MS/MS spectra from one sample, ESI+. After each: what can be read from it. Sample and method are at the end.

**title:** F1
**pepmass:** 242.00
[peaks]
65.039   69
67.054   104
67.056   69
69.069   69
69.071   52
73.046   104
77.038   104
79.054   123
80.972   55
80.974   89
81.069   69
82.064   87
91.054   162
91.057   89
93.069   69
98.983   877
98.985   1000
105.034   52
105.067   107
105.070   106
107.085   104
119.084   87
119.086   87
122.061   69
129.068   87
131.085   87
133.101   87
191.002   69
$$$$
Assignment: Unknown. RT 5.5 min.

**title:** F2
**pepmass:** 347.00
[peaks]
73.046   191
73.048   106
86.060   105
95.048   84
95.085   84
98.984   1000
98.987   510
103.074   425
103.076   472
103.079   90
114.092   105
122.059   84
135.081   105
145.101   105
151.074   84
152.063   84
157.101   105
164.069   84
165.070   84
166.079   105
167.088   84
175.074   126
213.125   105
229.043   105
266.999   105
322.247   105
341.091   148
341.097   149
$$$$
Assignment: Fragments with one fitting formula: 114.092 C6H12NO+, 86.060 C4H8NO+. RT 5.5 min.

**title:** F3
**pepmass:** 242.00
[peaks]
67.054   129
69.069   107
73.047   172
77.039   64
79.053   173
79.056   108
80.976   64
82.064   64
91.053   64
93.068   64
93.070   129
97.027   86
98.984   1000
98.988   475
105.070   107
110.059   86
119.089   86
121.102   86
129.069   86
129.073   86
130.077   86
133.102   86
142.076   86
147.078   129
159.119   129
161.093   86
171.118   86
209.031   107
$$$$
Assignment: No confident match or formula. RT 5.5 min.

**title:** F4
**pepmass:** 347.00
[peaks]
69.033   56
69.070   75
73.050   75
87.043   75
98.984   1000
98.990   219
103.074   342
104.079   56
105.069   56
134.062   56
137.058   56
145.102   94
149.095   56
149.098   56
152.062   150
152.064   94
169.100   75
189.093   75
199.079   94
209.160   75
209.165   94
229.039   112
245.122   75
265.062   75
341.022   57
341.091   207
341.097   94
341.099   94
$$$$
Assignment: Fragments with one fitting formula: 69.070 C5H9+, 69.033 C4H5O+. RT 5.5 min.

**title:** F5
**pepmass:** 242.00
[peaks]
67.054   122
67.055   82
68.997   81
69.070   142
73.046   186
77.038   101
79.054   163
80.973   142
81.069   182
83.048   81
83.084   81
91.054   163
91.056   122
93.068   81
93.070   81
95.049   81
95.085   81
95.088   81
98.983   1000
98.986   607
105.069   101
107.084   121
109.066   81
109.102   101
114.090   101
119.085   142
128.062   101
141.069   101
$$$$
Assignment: No annotation. RT 5.5 min.

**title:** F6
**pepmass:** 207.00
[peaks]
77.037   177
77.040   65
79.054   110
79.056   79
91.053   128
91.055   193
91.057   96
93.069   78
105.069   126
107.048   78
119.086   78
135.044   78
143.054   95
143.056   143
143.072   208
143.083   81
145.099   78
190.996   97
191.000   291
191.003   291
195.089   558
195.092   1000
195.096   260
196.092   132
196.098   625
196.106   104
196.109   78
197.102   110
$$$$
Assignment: Unknown. RT 5.5 min.

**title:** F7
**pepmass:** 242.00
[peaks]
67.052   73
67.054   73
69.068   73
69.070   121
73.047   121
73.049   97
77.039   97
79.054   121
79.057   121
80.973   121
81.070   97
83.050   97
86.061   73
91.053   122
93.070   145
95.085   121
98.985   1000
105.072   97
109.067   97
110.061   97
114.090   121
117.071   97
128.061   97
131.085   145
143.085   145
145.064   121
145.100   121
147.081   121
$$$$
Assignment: No annotation. RT 5.5 min.

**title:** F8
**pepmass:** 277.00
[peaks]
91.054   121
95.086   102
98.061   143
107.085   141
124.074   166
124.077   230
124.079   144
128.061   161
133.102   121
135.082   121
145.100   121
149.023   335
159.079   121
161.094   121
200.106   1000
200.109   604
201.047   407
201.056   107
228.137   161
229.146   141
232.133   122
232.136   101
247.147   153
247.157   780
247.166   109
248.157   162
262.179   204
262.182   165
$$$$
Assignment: Fragments with one fitting formula: 149.023 C8H5O3+. RT 5.5 min.

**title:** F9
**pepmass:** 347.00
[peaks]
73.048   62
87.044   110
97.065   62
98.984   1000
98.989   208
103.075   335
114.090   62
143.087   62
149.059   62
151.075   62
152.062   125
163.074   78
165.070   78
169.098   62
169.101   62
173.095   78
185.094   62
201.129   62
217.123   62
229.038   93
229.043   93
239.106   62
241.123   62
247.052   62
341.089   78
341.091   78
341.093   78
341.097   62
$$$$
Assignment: Fragments with one fitting formula: 97.065 C6H9O+, 87.044 C4H7O2+. RT 5.5 min.

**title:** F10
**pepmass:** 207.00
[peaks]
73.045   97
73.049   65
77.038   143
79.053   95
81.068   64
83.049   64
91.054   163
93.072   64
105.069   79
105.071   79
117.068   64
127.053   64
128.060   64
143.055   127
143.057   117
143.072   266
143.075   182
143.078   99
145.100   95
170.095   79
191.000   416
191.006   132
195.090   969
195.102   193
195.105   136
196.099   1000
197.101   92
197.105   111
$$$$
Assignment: No annotation. RT 5.5 min.

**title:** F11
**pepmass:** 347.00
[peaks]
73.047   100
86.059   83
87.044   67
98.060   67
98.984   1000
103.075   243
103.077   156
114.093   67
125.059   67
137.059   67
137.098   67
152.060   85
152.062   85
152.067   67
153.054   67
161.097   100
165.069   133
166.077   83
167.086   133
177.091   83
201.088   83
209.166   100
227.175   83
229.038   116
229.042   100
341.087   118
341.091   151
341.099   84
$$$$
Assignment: Fragments with one fitting formula: 125.059 C7H9O2+, 98.060 C5H8NO+, 87.044 C4H7O2+. RT 5.5 min.

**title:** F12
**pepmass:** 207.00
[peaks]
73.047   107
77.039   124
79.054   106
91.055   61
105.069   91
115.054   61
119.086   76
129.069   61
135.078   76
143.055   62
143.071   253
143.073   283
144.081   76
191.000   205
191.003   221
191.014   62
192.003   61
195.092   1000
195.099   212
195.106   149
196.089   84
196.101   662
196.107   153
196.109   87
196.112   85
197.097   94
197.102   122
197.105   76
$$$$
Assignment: Not annotated. RT 5.5 min.

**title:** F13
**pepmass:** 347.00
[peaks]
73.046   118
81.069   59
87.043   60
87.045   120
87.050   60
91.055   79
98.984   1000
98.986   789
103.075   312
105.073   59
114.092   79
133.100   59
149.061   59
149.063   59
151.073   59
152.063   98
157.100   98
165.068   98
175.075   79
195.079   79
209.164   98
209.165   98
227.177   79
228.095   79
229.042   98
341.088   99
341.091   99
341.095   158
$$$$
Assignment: Fragments with one fitting formula: 114.092 C6H12NO+, 103.075 C5H11O2+, 87.045 C4H7O2+. RT 5.5 min.

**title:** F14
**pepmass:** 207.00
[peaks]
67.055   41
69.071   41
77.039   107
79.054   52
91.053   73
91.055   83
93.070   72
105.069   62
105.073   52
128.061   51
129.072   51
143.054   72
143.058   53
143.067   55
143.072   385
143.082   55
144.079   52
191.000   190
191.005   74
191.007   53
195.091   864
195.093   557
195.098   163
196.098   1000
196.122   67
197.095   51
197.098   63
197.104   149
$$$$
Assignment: Unassigned. RT 5.5 min.

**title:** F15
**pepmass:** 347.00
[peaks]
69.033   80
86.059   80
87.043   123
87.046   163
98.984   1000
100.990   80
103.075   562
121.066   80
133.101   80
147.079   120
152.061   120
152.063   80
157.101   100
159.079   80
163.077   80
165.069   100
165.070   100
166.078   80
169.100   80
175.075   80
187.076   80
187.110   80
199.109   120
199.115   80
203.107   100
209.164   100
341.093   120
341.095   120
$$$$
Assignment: Fragments with one fitting formula: 103.075 C5H11O2+, 69.033 C4H5O+. RT 5.5 min.

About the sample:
Organism listed for the study: Water
Sample: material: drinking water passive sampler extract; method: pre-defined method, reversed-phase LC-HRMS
Keywords: Network
